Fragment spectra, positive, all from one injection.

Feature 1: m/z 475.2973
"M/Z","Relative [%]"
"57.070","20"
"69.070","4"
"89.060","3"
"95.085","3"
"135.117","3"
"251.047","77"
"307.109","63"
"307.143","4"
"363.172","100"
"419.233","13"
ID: [M+H]+ of C28H43O4P; best candidate, uncertain: bis(2,4-ditert-butylphenyl) hydrogen phosphate, CC(C)(C)c1ccc(OP(=O)(O)Oc2ccc(C(C)(C)C)cc2C(C)(C)C)c(C(C)(C)C)c1. Likely class: Organic phosphoric acids and derivatives. Estimated probability 0.58. RT = 369 s.
Annotated peaks: 57.070 = C4H9+; 251.047 = C12H12O4P+; 307.109 = C16H20O4P+; 363.172 = C20H28O4P+
Ranked candidates for C28H43O4P [M+H]+: bis(2,4-ditert-butylphenyl) hydrogen phosphate, CC(C)(C)c1ccc(OP(=O)(O)Oc2ccc(C(C)(C)C)cc2C(C)(C)C)c(C(C)(C)C)c1, p=0.58; not listed, p=0.42

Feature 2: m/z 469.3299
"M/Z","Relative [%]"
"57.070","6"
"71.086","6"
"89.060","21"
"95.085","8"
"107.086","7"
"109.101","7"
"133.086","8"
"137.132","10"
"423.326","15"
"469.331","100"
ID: Ion C28H46NaO4+, likely [M+Na]+ of C28H46O4; structure open. This scan alone may not settle the call. Estimated probability 0.72. RT = 371 s.
Annotated peaks: 57.070 = C4H9+; 71.086 = C5H11+; 95.085 = C7H11+; 107.086 = C8H11+; 109.101 = C8H13+; 137.132 = C10H17+; 469.331 = precursor

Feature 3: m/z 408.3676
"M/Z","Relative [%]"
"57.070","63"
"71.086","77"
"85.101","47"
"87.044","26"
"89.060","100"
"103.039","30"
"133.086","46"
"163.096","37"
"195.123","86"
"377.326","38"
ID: Tentatively 2-[2-[2-(2-tetradecoxyethoxy)ethoxy]ethoxy]ethanol, CCCCCCCCCCCCCCOCCOCCOCCOCCO or a related isomer (C22H46O5, [M+NH4]+). Estimated probability 0.52. RT = 360 s.
Annotated peaks: 57.070 = C4H9+; 71.086 = C5H11+; 85.101 = C6H13+; 87.044 = C4H7O2+; 103.039 = C4H7O3+; 163.096 = C7H15O4+; 195.123 = C8H19O5+; 377.326 = C21H45O5+ loss of CH5N
Ranked candidates for C22H46O5 [M+NH4]+: 2-[2-[2-(2-tetradecoxyethoxy)ethoxy]ethoxy]ethanol, CCCCCCCCCCCCCCOCCOCCOCCOCCO, p=0.20; not listed, p=0.80

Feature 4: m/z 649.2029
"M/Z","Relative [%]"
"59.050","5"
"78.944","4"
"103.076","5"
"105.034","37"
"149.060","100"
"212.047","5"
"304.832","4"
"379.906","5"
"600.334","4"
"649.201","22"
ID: By mass alone: 103.076 C5H11O2+, 59.050 C3H7O+. Formula: undetermined. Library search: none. RT = 364 s

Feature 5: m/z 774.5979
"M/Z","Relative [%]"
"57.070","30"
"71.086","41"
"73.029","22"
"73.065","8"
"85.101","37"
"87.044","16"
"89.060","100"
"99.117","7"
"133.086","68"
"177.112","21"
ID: By mass alone: 133.086 C6H13O3+, 99.117 C7H15+, 89.060 C4H9O2+, 87.044 C4H7O2+, 85.101 C6H13+, 73.065 C4H9O+, 73.029 C3H5O2+, 71.086 C5H11+, 57.070 C4H9+. Commonly read as 133.086 (polyethylene glycol unit), 89.060 (polyethylene glycol unit), though other structures fit. Formula: undetermined. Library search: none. RT = 371 s

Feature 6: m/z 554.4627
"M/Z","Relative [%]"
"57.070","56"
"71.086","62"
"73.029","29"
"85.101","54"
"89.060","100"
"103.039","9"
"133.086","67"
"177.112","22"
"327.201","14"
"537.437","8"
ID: Tentatively CCCCCCCCCCCCCCCOCCOCCOCCOCCOCCOCCOCCO or a related isomer (C29H60O8, [M+NH4]+). Likely class: Organooxygen compounds. Estimated probability 0.64. RT = 372 s.
Annotated peaks: 57.070 = C4H9+; 71.086 = C5H11+; 73.029 = C3H5O2+; 85.101 = C6H13+; 103.039 = C4H7O3+; 327.201 = C14H31O8+; 537.437 = C29H61O8+ loss of NH3
Ranked candidates for C29H60O8 [M+NH4]+: CCCCCCCCCCCCCCCOCCOCCOCCOCCOCCOCCOCCO, p=0.64; not listed, p=0.36

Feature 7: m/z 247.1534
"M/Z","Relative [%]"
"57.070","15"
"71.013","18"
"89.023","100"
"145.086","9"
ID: [M+H]+ of C12H22O5; best candidate, uncertain: dibutyl (s)-malate, CCCCOC(=O)CC(O)C(=O)OCCCC. Likely class: Hydroxy acids and derivatives. Estimated probability 0.65. RT = 355 s.
Annotated peaks: 57.070 = C4H9+; 71.013 = C3H3O2+; 89.023 = C3H5O3+; 145.086 = C7H13O3+
Ranked candidates for C12H22O5 [M+H]+: dibutyl (s)-malate, CCCCOC(=O)CC(O)C(=O)OCCCC, p=0.65; not listed, p=0.35

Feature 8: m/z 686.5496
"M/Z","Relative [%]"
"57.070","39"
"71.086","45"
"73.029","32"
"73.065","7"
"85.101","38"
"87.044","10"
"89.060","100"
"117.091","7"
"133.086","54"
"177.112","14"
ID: By mass alone: 133.086 C6H13O3+, 117.091 C6H13O2+, 89.060 C4H9O2+, 87.044 C4H7O2+, 85.101 C6H13+, 73.065 C4H9O+, 73.029 C3H5O2+, 71.086 C5H11+, 57.070 C4H9+. Commonly read as 133.086 (polyethylene glycol unit), 89.060 (polyethylene glycol unit), though other structures fit. Formula: undetermined. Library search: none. RT = 370 s

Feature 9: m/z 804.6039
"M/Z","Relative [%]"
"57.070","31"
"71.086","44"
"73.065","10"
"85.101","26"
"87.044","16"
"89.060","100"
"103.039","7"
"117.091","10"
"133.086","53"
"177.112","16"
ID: Tentatively CCCCCCCCCCCCCCOCCOCCOCCOCCOCCOCCOCCOCCOCCOCCOCCOCCOCCO or a related isomer (C40H82O14, [M+NH4]+). Estimated probability 0.52. RT = 356 s.
Annotated peaks: 57.070 = C4H9+; 71.086 = C5H11+; 73.065 = C4H9O+; 85.101 = C6H13+; 87.044 = C4H7O2+; 89.060 = C4H9O2+; 103.039 = C4H7O3+; 117.091 = C6H13O2+; 133.086 = C6H13O3+; 177.112 = C8H17O4+
Ranked candidates for C40H82O14 [M+NH4]+: CCCCCCCCCCCCCCOCCOCCOCCOCCOCCOCCOCCOCCOCCOCCOCCOCCOCCO, p=0.52; not listed, p=0.48

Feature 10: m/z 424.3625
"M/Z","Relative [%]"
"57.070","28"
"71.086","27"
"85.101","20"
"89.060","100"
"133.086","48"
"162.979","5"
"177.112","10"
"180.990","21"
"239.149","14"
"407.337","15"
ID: Tentatively Laureth-5, CCCCCCCCCCCCOCCOCCOCCOCCOCCO or a related isomer (C22H46O6, [M+NH4]+). Estimated probability 0.69. RT = 353 s.
Annotated peaks: 57.070 = C4H9+; 71.086 = C5H11+; 85.101 = C6H13+; 239.149 = C10H23O6+; 407.337 = C22H47O6+ loss of NH3
Ranked candidates for C22H46O6 [M+NH4]+: Laureth-5, CCCCCCCCCCCCOCCOCCOCCOCCOCCO, p=0.69; CCCCCC(C)CCCCCOCCOCCOCCOCCOCCO, p=0.07; CCCCCCCCC(C)CCOCCOCCOCCOCCOCCO, p=0.06; CCCCCCC(C)CCCCOCCOCCOCCOCCOCCO, p=0.03; not listed, p=0.15

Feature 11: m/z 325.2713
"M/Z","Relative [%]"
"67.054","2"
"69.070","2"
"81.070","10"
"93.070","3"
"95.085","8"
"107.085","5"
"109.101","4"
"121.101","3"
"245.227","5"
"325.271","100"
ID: Ion C18H38NaO3+, likely [M+Na]+ of C18H38O3; structure open. Another ion of the same compound would help confirm this. Estimated probability 0.84. RT = 375 s.
Annotated peaks: 67.054 = C5H7+; 69.070 = C5H9+; 81.070 = C6H9+; 93.070 = C7H9+; 95.085 = C7H11+; 107.085 = C8H11+; 109.101 = C8H13+; 121.101 = C9H13+; 325.271 = precursor

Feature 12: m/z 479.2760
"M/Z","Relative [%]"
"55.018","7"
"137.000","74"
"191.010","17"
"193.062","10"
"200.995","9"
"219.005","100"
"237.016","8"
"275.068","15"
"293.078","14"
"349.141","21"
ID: Ranked ion formulas (unconfirmed): C23H44O8P+ (score 0.73, explains 94%); C28H40NaO5+ (score 0.12, explains 94%). Top candidate: [M+H]+ of C23H43O8P. Assuming C23H44O8P+: fragment formulas: 349.141 C15H26O7P+, 293.078 C11H18O7P+, 237.016 C7H10O7P+, 219.005 C7H8O6P+, 200.995 C7H6O5P+, 193.062 C7H14O4P+, 191.010 C6H8O5P+, 137.000 C3H6O4P+, 55.018 C3H3O+. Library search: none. RT = 354 s

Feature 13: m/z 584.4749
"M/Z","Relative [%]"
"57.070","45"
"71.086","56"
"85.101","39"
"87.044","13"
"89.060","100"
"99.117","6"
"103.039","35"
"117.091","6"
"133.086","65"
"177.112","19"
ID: Tentatively CCCCCCCCCCCCCCOCCOCCOCCOCCOCCOCCOCCOCCO or a related isomer (C30H62O9, [M+NH4]+). Estimated probability 0.51. RT = 357 s.
Annotated peaks: 57.070 = C4H9+; 71.086 = C5H11+; 85.101 = C6H13+; 87.044 = C4H7O2+; 89.060 = C4H9O2+; 99.117 = C7H15+; 103.039 = C4H7O3+; 117.091 = C6H13O2+; 133.086 = C6H13O3+; 177.112 = C8H17O4+
Ranked candidates for C30H62O9 [M+NH4]+: CCCCCCCCCCCCCCOCCOCCOCCOCCOCCOCCOCCOCCO, p=0.51; not listed, p=0.49

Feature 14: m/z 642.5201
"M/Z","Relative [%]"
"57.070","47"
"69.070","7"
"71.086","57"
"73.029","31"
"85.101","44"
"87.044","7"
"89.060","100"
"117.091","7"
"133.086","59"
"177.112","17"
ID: By mass alone: 133.086 C6H13O3+, 117.091 C6H13O2+, 89.060 C4H9O2+, 87.044 C4H7O2+, 85.101 C6H13+, 73.029 C3H5O2+, 71.086 C5H11+, 69.070 C5H9+, 57.070 C4H9+. Commonly read as 133.086 (polyethylene glycol unit), 89.060 (polyethylene glycol unit), though other structures fit. Formula: undetermined. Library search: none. RT = 371 s

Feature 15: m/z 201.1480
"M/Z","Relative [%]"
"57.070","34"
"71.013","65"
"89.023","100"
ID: Ion C11H21O3+, likely [M+H]+ of C11H20O3; structure open. Estimated probability 0.88. RT = 355 s.
Annotated peaks: 57.070 = C4H9+; 71.013 = C3H3O2+; 89.023 = C3H5O3+
Ranked candidates for C11H20O3 [M+H]+: octyl 3-oxopropanoate, CCCCCCCCOC(=O)CC=O, p=0.11; butyl 3-butoxyprop-2-enoate, CCCCOC=CC(=O)OCCCC, p=0.09; not listed, p=0.80

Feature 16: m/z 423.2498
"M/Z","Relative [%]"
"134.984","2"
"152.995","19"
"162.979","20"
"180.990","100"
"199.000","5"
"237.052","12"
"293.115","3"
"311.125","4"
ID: [M+H]+ of C20H39O7P; best candidate, uncertain: dibutyl 2-dibutoxyphosphorylbutanedioate, CCCCOC(=O)CC(C(=O)OCCCC)P(=O)(OCCCC)OCCCC. Estimated probability 0.63. RT = 357 s.
Annotated peaks: 152.995 = C3H6O5P+; 162.979 = C4H4O5P+; 180.990 = C4H6O6P+; 199.000 = C4H8O7P+; 237.052 = C8H14O6P+
Ranked candidates for C20H39O7P [M+H]+: dibutyl 2-dibutoxyphosphorylbutanedioate, CCCCOC(=O)CC(C(=O)OCCCC)P(=O)(OCCCC)OCCCC, p=0.63; not listed, p=0.37

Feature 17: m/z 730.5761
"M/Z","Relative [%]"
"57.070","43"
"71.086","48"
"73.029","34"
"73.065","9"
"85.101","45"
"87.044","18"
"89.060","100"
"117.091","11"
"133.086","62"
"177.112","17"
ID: By mass alone: 133.086 C6H13O3+, 117.091 C6H13O2+, 89.060 C4H9O2+, 87.044 C4H7O2+, 85.101 C6H13+, 73.065 C4H9O+, 73.029 C3H5O2+, 71.086 C5H11+, 57.070 C4H9+. Commonly read as 133.086 (polyethylene glycol unit), 89.060 (polyethylene glycol unit), though other structures fit. Formula: undetermined. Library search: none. RT = 369 s

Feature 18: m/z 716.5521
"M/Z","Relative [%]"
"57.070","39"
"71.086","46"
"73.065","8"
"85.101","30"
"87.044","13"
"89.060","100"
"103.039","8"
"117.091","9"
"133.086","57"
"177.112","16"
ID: Tentatively CCCCCCCCCCCCCCOCCOCCOCCOCCOCCOCCOCCOCCOCCOCCOCCO or a related isomer (C36H74O12, [M+NH4]+). Likely class: Organooxygen compounds. Estimated probability 0.56. RT = 358 s.
Annotated peaks: 57.070 = C4H9+; 71.086 = C5H11+; 73.065 = C4H9O+; 85.101 = C6H13+; 87.044 = C4H7O2+; 89.060 = C4H9O2+; 103.039 = C4H7O3+; 117.091 = C6H13O2+; 133.086 = C6H13O3+; 177.112 = C8H17O4+
Ranked candidates for C36H74O12 [M+NH4]+: CCCCCCCCCCCCCCOCCOCCOCCOCCOCCOCCOCCOCCOCCOCCOCCO, p=0.56; not listed, p=0.44

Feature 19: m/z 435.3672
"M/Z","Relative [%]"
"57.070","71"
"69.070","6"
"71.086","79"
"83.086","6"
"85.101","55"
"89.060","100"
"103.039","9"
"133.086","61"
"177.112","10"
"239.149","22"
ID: Tentatively CCCCCCCCCCCCCCOCCOCCOCCOCCOCCO or a related isomer (C24H50O6, [M+H]+). Estimated probability 0.53. RT = 361 s.
Annotated peaks: 57.070 = C4H9+; 69.070 = C5H9+; 71.086 = C5H11+; 83.086 = C6H11+; 85.101 = C6H13+; 103.039 = C4H7O3+; 239.149 = C10H23O6+
Ranked candidates for C24H50O6 [M+H]+: CCCCCCCCCCCCCCOCCOCCOCCOCCOCCO, p=0.53; not listed, p=0.47

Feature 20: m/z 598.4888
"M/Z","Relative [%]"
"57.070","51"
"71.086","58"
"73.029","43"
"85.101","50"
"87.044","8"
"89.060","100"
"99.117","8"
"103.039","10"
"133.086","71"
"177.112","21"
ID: Tentatively CCCCCCCCCCCCCCCOCCOCCOCCOCCOCCOCCOCCOCCO or a related isomer (C31H64O9, [M+NH4]+). Estimated probability 0.64. RT = 371 s.
Annotated peaks: 57.070 = C4H9+; 71.086 = C5H11+; 73.029 = C3H5O2+; 85.101 = C6H13+; 87.044 = C4H7O2+; 99.117 = C7H15+; 103.039 = C4H7O3+
Ranked candidates for C31H64O9 [M+NH4]+: CCCCCCCCCCCCCCCOCCOCCOCCOCCOCCOCCOCCOCCO, p=0.64; not listed, p=0.36

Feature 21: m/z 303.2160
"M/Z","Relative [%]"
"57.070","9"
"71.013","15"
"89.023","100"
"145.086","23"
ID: [M+H]+ of C16H30O5; best candidate, uncertain: dibutyl 2-butoxybutanedioate, CCCCOC(=O)CC(OCCCC)C(=O)OCCCC. Estimated probability 0.60. RT = 355 s.
Annotated peaks: 57.070 = C4H9+; 71.013 = C3H3O2+; 89.023 = C3H5O3+; 145.086 = C7H13O3+
Ranked candidates for C16H30O5 [M+H]+: dibutyl 2-butoxybutanedioate, CCCCOC(=O)CC(OCCCC)C(=O)OCCCC, p=0.60; bis(2-methylpropyl) 2-(2-methylpropoxy)butanedioate, CC(C)COC(=O)CC(OCC(C)C)C(=O)OCC(C)C, p=0.09; not listed, p=0.31

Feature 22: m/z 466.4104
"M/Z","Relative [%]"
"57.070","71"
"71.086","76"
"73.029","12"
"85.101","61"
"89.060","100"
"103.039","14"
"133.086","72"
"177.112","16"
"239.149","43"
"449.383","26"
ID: Ion C25H56NO6+, likely [M+NH4]+ of C25H52O6; structure open. Estimated probability 0.89. RT = 373 s.
Annotated peaks: 57.070 = C4H9+; 71.086 = C5H11+; 73.029 = C3H5O2+; 85.101 = C6H13+; 103.039 = C4H7O3+; 239.149 = C10H23O6+; 449.383 = C25H53O6+ loss of NH3
Ranked candidates for C25H52O6 [M+NH4]+: CCCCCCCCCCCCCCCOCCOCCOCCOCCOCCO, p=0.43; not listed, p=0.57

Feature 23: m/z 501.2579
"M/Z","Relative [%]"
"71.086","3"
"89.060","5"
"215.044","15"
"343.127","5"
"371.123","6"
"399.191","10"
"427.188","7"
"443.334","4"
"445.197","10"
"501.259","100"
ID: By mass alone: 89.060 C4H9O2+, 71.086 C5H11+. Commonly read as 89.060 (polyethylene glycol unit), though other structures fit. Formula: undetermined. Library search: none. RT = 354 s

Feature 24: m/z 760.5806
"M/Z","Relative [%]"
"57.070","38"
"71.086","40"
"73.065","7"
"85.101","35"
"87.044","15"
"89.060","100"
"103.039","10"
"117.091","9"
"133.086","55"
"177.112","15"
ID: Tentatively CCCCCCCCCCCCCCOCCOCCOCCOCCOCCOCCOCCOCCOCCOCCOCCOCCO or a related isomer (C38H78O13, [M+NH4]+). Estimated probability 0.53. RT = 356 s.
Annotated peaks: 57.070 = C4H9+; 71.086 = C5H11+; 73.065 = C4H9O+; 85.101 = C6H13+; 87.044 = C4H7O2+; 89.060 = C4H9O2+; 103.039 = C4H7O3+; 117.091 = C6H13O2+; 133.086 = C6H13O3+; 177.112 = C8H17O4+
Ranked candidates for C38H78O13 [M+NH4]+: CCCCCCCCCCCCCCOCCOCCOCCOCCOCCOCCOCCOCCOCCOCCOCCOCCO, p=0.53; not listed, p=0.47

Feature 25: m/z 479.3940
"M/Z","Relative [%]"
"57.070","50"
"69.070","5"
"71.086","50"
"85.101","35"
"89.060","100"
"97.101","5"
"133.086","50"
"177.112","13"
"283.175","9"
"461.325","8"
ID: Tentatively 3,6,9,12,15,18-Hexaoxadotriacontan-1-ol, CCCCCCCCCCCCCCOCCOCCOCCOCCOCCOCCO or a related isomer (C26H54O7, [M+H]+). Likely class: Organooxygen compounds. Estimated probability 0.66. RT = 366 s.
Annotated peaks: 57.070 = C4H9+; 69.070 = C5H9+; 71.086 = C5H11+; 85.101 = C6H13+; 97.101 = C7H13+; 283.175 = C12H27O7+
Ranked candidates for C26H54O7 [M+H]+: 3,6,9,12,15,18-Hexaoxadotriacontan-1-ol, CCCCCCCCCCCCCCOCCOCCOCCOCCOCCOCCO, p=0.66; not listed, p=0.34

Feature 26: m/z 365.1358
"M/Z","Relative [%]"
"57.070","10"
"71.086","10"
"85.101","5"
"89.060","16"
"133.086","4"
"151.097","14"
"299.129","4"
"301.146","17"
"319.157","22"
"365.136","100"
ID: Ion C20H22NaO5+, likely [M+Na]+ of C20H22O5; structure open. Estimated probability 0.70. RT = 370 s.
Annotated peaks: 57.070 = C4H9+; 71.086 = C5H11+; 85.101 = C6H13+; 151.097 = C6H15O4+; 365.136 = precursor

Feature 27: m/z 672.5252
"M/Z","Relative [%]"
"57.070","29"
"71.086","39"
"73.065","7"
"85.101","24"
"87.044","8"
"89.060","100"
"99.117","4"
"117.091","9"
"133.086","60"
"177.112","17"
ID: Tentatively CCCCCCCCCCCCCCOCCOCCOCCOCCOCCOCCOCCOCCOCCOCCO or a related isomer (C34H70O11, [M+NH4]+). Estimated probability 0.59. RT = 371 s.
Annotated peaks: 57.070 = C4H9+; 71.086 = C5H11+; 73.065 = C4H9O+; 85.101 = C6H13+; 87.044 = C4H7O2+; 89.060 = C4H9O2+; 99.117 = C7H15+; 117.091 = C6H13O2+; 133.086 = C6H13O3+; 177.112 = C8H17O4+
Ranked candidates for C34H70O11 [M+NH4]+: CCCCCCCCCCCCCCOCCOCCOCCOCCOCCOCCOCCOCCOCCOCCO, p=0.59; not listed, p=0.41

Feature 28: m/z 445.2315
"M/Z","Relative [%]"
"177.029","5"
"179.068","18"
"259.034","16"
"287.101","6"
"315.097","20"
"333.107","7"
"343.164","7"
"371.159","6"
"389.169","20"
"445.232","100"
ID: [M+Na]+ of C20H39O7P; best candidate, uncertain: dibutyl 2-dibutoxyphosphorylbutanedioate, CCCCOC(=O)CC(C(=O)OCCCC)P(=O)(OCCCC)OCCCC. Estimated probability 0.54. RT = 357 s.
Annotated peaks: 177.029 = C4H11NaO4P+; 179.068 = C8H12NaO3+; 259.034 = C8H13NaO6P+; 287.101 = C11H21NaO5P+; 315.097 = C12H21NaO6P+; 333.107 = C12H23NaO7P+; 343.164 = C15H29NaO5P+; 371.159 = C16H29NaO6P+ loss of C4H10O; 389.169 = C16H31NaO7P+ loss of C4H8; 445.232 = precursor
Ranked candidates for C20H39O7P [M+Na]+: dibutyl 2-dibutoxyphosphorylbutanedioate, CCCCOC(=O)CC(C(=O)OCCCC)P(=O)(OCCCC)OCCCC, p=0.54; CC(C)COC(=O)CC(C(=O)OCC(C)C)P(=O)(OCC(C)C)OCC(C)C (in silico), p=0.06; not listed, p=0.40

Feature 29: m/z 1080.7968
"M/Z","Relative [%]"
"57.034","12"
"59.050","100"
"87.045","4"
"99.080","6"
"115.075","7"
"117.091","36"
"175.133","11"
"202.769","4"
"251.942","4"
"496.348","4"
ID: [M+NH4]+ of C54H110O19; best candidate, uncertain: CC(O)COC(C)COC(C)COC(C)COC(C)COC(C)COC(C)COC(C)COC(C)COC(C)COC(C)COC(C)COC(C)COC(C)COC(C)COC(C)COC(C)COC(C)CO. Likely class: Organooxygen compounds. Estimated probability 0.56. RT = 369 s.
Annotated peaks: 57.034 = C3H5O+; 59.050 = C3H7O+; 99.080 = C6H11O+; 115.075 = C6H11O2+; 117.091 = C6H13O2+; 175.133 = C9H19O3+
Ranked candidates for C54H110O19 [M+NH4]+: CC(O)COC(C)COC(C)COC(C)COC(C)COC(C)COC(C)COC(C)COC(C)COC(C)COC(C)COC(C)COC(C)COC(C)COC(C)COC(C)COC(C)COC(C)CO, p=0.56; not listed, p=0.44

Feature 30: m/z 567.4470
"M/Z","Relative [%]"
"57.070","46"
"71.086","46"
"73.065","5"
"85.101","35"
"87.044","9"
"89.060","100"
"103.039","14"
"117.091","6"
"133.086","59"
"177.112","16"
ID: Tentatively CCCCCCCCCCCCCCOCCOCCOCCOCCOCCOCCOCCOCCO or a related isomer (C30H62O9, [M+H]+). Estimated probability 0.52. RT = 362 s.
Annotated peaks: 57.070 = C4H9+; 71.086 = C5H11+; 73.065 = C4H9O+; 85.101 = C6H13+; 87.044 = C4H7O2+; 89.060 = C4H9O2+; 103.039 = C4H7O3+; 117.091 = C6H13O2+; 133.086 = C6H13O3+; 177.112 = C8H17O4+
Ranked candidates for C30H62O9 [M+H]+: CCCCCCCCCCCCCCOCCOCCOCCOCCOCCOCCOCCOCCO, p=0.52; not listed, p=0.48

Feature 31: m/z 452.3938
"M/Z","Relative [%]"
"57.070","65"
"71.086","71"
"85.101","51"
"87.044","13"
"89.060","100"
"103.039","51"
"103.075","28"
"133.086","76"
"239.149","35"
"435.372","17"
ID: Tentatively CCCCCCCCCCCCCCOCCOCCOCCOCCOCCO or a related isomer (C24H50O6, [M+NH4]+). Estimated probability 0.55. RT = 359 s.
Annotated peaks: 57.070 = C4H9+; 71.086 = C5H11+; 85.101 = C6H13+; 87.044 = C4H7O2+; 103.039 = C4H7O3+; 103.075 = C5H11O2+; 239.149 = C10H23O6+
Ranked candidates for C24H50O6 [M+NH4]+: CCCCCCCCCCCCCCOCCOCCOCCOCCOCCO, p=0.55; not listed, p=0.45

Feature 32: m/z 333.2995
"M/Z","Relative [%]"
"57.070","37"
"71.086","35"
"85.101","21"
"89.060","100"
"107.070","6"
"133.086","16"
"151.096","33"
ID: Tentatively 2-[2-(2-tridecoxyethoxy)ethoxy]ethanol, CCCCCCCCCCCCCOCCOCCOCCO or a related isomer (C19H40O4, [M+H]+). Likely class: Organooxygen compounds. Estimated probability 0.65. RT = 367 s.
Annotated peaks: 57.070 = C4H9+; 71.086 = C5H11+; 85.101 = C6H13+; 107.070 = C4H11O3+; 151.096 = C6H15O4+
Ranked candidates for C19H40O4 [M+H]+: 2-[2-(2-tridecoxyethoxy)ethoxy]ethanol, CCCCCCCCCCCCCOCCOCCOCCO, p=0.65; 2-[2-[2-(11-methyldodecoxy)ethoxy]ethoxy]ethanol, CC(C)CCCCCCCCCCOCCOCCOCCO, p=0.04; not listed, p=0.31

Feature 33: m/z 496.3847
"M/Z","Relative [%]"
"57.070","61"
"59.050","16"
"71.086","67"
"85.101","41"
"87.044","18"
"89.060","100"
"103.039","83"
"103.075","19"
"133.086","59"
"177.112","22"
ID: Tentatively CCCCCCCCCCCCCOCCOCCOCCOCCOCCOCC(=O)O or a related isomer (C25H50O8, [M+NH4]+). Estimated probability 0.60. RT = 352 s.
Annotated peaks: 57.070 = C4H9+; 59.050 = C3H7O+; 71.086 = C5H11+; 85.101 = C6H13+; 87.044 = C4H7O2+; 89.060 = C4H9O2+; 103.039 = C4H7O3+; 103.075 = C5H11O2+; 133.086 = C6H13O3+; 177.112 = C8H17O4+
Ranked candidates for C25H50O8 [M+NH4]+: CCCCCCCCCCCCCOCCOCCOCCOCCOCCOCC(=O)O, p=0.60; not listed, p=0.40

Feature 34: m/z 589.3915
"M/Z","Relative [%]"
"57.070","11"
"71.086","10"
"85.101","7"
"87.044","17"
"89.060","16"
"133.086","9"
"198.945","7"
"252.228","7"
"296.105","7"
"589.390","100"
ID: [M+Na]+ of C29H58O10; probably CCCCCCCCCCCCCOCCOCCOCCOCCOCCOCCOCCOCC(=O)O or a near isomer. Estimated probability 0.70. RT = 353 s.
Annotated peaks: 57.070 = C4H9+; 71.086 = C5H11+; 85.101 = C6H13+; 87.044 = C4H7O2+; 89.060 = C4H9O2+; 133.086 = C6H13O3+; 589.390 = precursor
Ranked candidates for C29H58O10 [M+Na]+: CCCCCCCCCCCCCOCCOCCOCCOCCOCCOCCOCCOCC(=O)O, p=0.70; not listed, p=0.30

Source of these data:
Organism: Homo sapiens
Acquired on: Q Exactive
Clinical group: Staphylococcus aureus device infection
Method: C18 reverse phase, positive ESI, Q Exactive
Treatment: bacteriophage therapy with antibiotics
Time: day 6
Extract: ethanol-water (1:1)
Material: nasal cavity swab
Data set: Bacteriophage
Accession: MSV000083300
